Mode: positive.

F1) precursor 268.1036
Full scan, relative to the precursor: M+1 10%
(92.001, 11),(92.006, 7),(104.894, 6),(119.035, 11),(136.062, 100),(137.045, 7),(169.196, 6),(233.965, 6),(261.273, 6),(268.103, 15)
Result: [M+H]+ of C10H13N5O4; a weak lead is Adenosine, Nc1ncnc2c1ncn2C1OC(CO)C(O)C1O or something close to it. Estimated probability 0.65. Eluted at 1144 s. Energy setting: 53.
Annotated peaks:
- 268.103 C10H14N5O4+ precursor
- 137.045 C5H5N4O+
- 136.062 C5H6N5+
- 119.035 C5H3N4+
- 92.001 C4N2O+•
Candidates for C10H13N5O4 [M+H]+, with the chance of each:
- Adenosine, Nc1ncnc2c1ncn2C1OC(CO)C(O)C1O (0.45)
- other (0.55)

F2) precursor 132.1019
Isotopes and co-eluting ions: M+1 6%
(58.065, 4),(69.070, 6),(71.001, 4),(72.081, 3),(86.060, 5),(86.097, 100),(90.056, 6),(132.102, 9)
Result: [M+H]+ of C6H13NO2; a weak lead is Isoleucine, CCC(C)C(N)C(=O)O or something close to it. Class: Carboxylic acids and derivatives. Estimated probability 0.52. Eluted at 1150 s. Energy setting: 53.
Annotated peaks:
- 132.102 C6H14NO2+ precursor
- 90.056 C3H8NO2+ (loss of C3H6)
- 86.097 C5H12N+ (loss of CH2O2)
- 86.060 C4H8NO+ (loss of C2H6O)
- 69.070 C5H9+ (loss of CH5NO2)
- 58.065 C3H8N+ (loss of C3H6O2)
Candidates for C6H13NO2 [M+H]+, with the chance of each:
- Isoleucine, CCC(C)C(N)C(=O)O (0.34)
- Leucine, CC(C)CC(N)C(=O)O (0.09)
- Norleucine, CCCCC(N)C(=O)O (0.03)
- other (0.54)

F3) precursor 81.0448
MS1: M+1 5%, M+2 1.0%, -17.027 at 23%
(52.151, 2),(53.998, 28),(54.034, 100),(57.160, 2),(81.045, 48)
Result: C4H5N2+; most likely C4H4N2 as [M+H]+. No structure assigned. Estimated probability 0.88. Eluted at 1150 s. Energy setting: 53.
Annotated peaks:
- 81.045 C4H5N2+ precursor
- 54.034 C3H4N+ (loss of HCN)
Candidates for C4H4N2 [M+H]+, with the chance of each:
- Pyrimidine, c1cncnc1 (0.15)
- Pyridazine, c1ccnnc1 (0.07)
- Pyrazine, c1cnccn1 (0.07)
- other (0.71)

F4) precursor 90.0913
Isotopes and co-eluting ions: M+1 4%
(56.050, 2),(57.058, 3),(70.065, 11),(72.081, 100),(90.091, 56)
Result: Likely Dimethylethanolamine, CN(C)CCO (C4H11NO, [M+H]+). Class: Organonitrogen compounds. Estimated probability 0.77. Eluted at 1150 s. Energy setting: 53.
Annotated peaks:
- 90.091 C4H12NO+ precursor
- 72.081 C4H10N+ (loss of H2O)
Candidates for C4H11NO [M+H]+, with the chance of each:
- Dimethylethanolamine, CN(C)CCO (0.77)
- other (0.23)

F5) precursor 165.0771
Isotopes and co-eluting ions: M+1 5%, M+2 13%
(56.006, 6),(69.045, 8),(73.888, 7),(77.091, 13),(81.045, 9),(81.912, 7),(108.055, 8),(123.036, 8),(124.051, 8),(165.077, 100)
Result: Composition C7H9N4O+; not identified further. Eluted at 1147 s. Energy setting: 53.

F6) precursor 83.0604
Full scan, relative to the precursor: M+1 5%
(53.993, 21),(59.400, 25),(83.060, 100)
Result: Composition C4H7N2+; not identified further. A better scan would help confirm this. Eluted at 1153 s. Energy setting: 53.

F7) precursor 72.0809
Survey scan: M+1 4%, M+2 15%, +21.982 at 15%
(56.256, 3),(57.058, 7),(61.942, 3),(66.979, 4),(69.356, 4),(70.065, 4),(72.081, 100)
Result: Composition C4H10N+; not identified further. May be an in-source fragment. Eluted at 1144 s. Energy setting: 53.

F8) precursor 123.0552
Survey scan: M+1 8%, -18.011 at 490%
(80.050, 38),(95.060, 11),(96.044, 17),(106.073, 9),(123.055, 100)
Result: Tentatively Nicotinamide, NC(=O)c1cccnc1 (C6H6N2O, [M+H]+). Class: Pyridines and derivatives. Estimated probability 0.70. Eluted at 1147 s. Energy setting: 53.
Annotated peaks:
- 123.055 C6H7N2O+ precursor
- 96.044 C5H6NO+ (loss of HCN)
- 95.060 C5H7N2+ (loss of CO)
- 80.050 C5H6N+ (loss of HNCO)
Candidates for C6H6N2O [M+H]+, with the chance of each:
- Nicotinamide, NC(=O)c1cccnc1 (0.70)
- Isonicotinamide, NC(=O)c1ccncc1 (0.04)
- other (0.26)

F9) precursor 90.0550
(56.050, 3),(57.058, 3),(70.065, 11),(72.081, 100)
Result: Composition C3H8NO2+; not identified further. Some main peaks are unassigned, so the spectrum may be mixed. The spectrum may be mixed. Eluted at 1150 s. Energy setting: 53.

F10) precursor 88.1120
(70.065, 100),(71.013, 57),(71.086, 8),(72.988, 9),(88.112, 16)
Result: Composition C5H14N+; not identified further. The spectrum may be mixed. Eluted at 1147 s. Energy setting: 53.

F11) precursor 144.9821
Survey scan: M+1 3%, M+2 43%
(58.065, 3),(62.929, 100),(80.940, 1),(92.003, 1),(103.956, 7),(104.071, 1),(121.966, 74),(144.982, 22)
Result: Likely inorganic or metal-containing ion. Estimated probability 0.80. Eluted at 1151 s. Energy setting: 53.

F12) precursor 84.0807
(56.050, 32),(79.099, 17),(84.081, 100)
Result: Composition C5H10N+; not identified further. A better scan would help confirm this. Estimated probability 0.98. The spectrum may be mixed. Eluted at 1154 s. Energy setting: 53.
Annotated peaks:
- 84.081 C5H10N+ precursor
- 56.050 C3H6N+ (loss of C2H4)

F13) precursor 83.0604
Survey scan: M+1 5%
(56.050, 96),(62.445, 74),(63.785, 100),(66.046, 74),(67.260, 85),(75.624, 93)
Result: Composition C4H7N2+; not identified further. A better scan would help confirm this. Some main peaks are unassigned, so the spectrum may be mixed. Eluted at 1153 s. Energy setting: 53.

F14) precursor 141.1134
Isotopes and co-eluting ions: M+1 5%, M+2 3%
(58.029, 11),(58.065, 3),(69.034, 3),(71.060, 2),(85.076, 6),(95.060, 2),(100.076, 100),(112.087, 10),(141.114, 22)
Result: Composition C6H13N4+; not identified further. Eluted at 1147 s. Energy setting: 53.

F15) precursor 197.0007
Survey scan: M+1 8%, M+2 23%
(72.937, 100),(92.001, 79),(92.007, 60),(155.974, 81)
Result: Likely inorganic or metal-containing ion. A better scan would help confirm this. Estimated probability 0.78. Eluted at 1144 s. Energy setting: 53.

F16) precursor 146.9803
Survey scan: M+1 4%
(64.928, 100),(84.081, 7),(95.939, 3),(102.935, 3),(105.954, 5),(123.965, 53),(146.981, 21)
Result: Likely inorganic or metal-containing ion. Estimated probability 0.80. Eluted at 1154 s. Energy setting: 53.

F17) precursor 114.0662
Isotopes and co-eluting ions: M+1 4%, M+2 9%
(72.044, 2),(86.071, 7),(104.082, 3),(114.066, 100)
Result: Likely Creatinine, CN1CC(=O)NC1=N (C4H7N3O, [M+H]+). Estimated probability 0.71. Eluted at 1150 s. Energy setting: 53.
Annotated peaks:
- 114.066 C4H8N3O+ precursor
- 86.071 C3H8N3+ (loss of CO)
- 72.044 C3H6NO+ (loss of CH2N2)
Candidates, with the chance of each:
- Creatinine, CN1CC(=O)NC1=N as [M+H]+ (0.71)
- Creatine, CN(CC(=O)O)C(=N)N as [M+H-H2O]+ (0.05)
- other (0.24)

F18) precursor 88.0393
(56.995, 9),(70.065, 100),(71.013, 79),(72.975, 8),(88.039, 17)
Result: Composition C3H6NO2+; not identified further. The spectrum may be mixed. Eluted at 1154 s. Energy setting: 53.

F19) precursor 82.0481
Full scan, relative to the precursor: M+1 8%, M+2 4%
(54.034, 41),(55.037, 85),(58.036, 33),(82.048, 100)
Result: Composition C4H5N2+; not identified further. The selected precursor is its M+1 isotope peak. Eluted at 1157 s. Energy setting: 53.

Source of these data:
Instrument: Thermo Q Exactive Orbitrap
Run type: blank
Data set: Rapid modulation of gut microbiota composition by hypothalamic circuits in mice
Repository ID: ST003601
